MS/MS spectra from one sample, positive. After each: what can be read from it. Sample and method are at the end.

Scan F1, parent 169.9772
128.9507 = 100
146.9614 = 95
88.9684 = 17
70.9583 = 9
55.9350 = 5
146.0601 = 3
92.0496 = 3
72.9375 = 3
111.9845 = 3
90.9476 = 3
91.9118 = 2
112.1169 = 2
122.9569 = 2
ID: Likely inorganic or metal-containing ion. Observed at 352 s.

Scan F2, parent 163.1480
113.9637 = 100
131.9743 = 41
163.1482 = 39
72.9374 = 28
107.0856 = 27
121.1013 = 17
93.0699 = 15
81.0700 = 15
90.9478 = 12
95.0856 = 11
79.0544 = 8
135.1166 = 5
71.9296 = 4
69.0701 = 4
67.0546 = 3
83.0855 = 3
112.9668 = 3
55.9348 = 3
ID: Composition C12H19+; not identified further. This scan alone may not settle the call. Much of the strong signal is not assigned to this ion. Observed at 361 s.

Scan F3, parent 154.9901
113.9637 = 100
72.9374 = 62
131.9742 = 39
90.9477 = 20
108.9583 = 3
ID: Likely inorganic or metal-containing ion. Observed at 353 s.

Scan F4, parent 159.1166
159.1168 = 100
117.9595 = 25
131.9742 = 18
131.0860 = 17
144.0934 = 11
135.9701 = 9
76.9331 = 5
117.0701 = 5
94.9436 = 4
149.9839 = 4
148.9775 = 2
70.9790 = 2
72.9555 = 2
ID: Composition C12H15+; not identified further. This scan alone may not settle the call. Observed at 358 s.

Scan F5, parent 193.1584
193.1586 = 100 precursor
175.1483 = 82 C13H19+ (H2O lost)
135.0440 = 44
95.0855 = 42 C7H11+ (C6H10O lost)
133.1010 = 33 C10H13+ (C3H8O lost)
81.0700 = 28 C6H9+
119.0855 = 27 C9H11+ (C4H10O lost)
109.1011 = 25 C8H13+ (C5H8O lost)
147.1162 = 21 C11H15+ (C2H6O lost)
93.0700 = 19 C7H9+
107.0856 = 17 C8H11+ (C5H10O lost)
149.1326 = 15 C11H17+ (C2H4O lost)
135.1170 = 15 C10H15+ (C3H6O lost)
58.0656 = 14
67.0545 = 14 C5H7+
105.0698 = 14 C8H9+ (C5H12O lost)
121.1012 = 9 C9H13+ (C4H8O lost)
97.0651 = 9 C6H9O+ (C7H12 lost)
ID: Likely formula C13H20O ([M+H]+, ion C13H21O+). Observed at 361 s.

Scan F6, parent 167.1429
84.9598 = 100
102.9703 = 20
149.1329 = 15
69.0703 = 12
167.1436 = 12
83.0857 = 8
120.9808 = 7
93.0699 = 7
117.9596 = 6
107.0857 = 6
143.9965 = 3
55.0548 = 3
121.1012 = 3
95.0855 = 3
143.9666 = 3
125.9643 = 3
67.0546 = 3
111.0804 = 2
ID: Composition C11H19O+; not identified further. Much of the strong signal is not assigned to this ion. Observed at 361 s.

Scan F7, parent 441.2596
155.0104 = 100 C3H8O5P+
98.9842 = 47 H4O4P+
229.0475 = 14 C6H14O7P+
173.0211 = 14 C3H10O6P+
83.0855 = 8 C6H11+
97.1012 = 8 C7H13+
95.0856 = 7 C7H11+
57.0339 = 7 C3H5O+
69.0702 = 6 C5H9+
189.1270 = 6 C13H17O+
149.0963 = 5 C10H13O+
57.0704 = 5 C4H9+
300.2610 = 5
299.2577 = 4 C18H35O3+
81.0702 = 4 C6H9+
71.0858 = 4 C5H11+
111.1168 = 3
109.1010 = 2
ID: A weak lead: LPG O-14:1, C20H41O8P, [M+H]+. Observed at 354 s.

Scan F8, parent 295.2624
81.0700 = 100 C6H9+
95.0855 = 86 C7H11+
97.1011 = 78 C7H13+
69.0702 = 72 C5H9+
245.2260 = 68 C18H29+ (CH6O2 lost)
83.0856 = 65 C6H11+
263.2363 = 59 C18H31O+ (CH4O lost)
109.1013 = 59 C8H13+
149.1329 = 52 C11H17+
121.1013 = 46 C9H13+
67.0545 = 41 C5H7+
107.0856 = 35 C8H11+
163.1483 = 33 C12H19+
93.0699 = 30 C7H9+
55.0547 = 30 C4H7+
123.1170 = 29 C9H15+
119.0856 = 28 C9H11+
135.1169 = 26 C10H15+
ID: A weak lead: FA 18:1;O methyl ester, C19H36O3, [M+H-H2O]+. Observed at 361 s.

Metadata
Species: Mus musculus
MS platform: Q Exactive
Setting: chronic disruption of rhythms
Strain: C57BL/6N
Material: feces
Method: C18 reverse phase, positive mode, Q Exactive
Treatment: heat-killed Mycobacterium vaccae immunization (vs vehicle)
Latitude and longitude as deposited: 40.10 N, 107.25 W
Time: day -1
Social defeat: SD
Dataset: ONR Primary - Stool
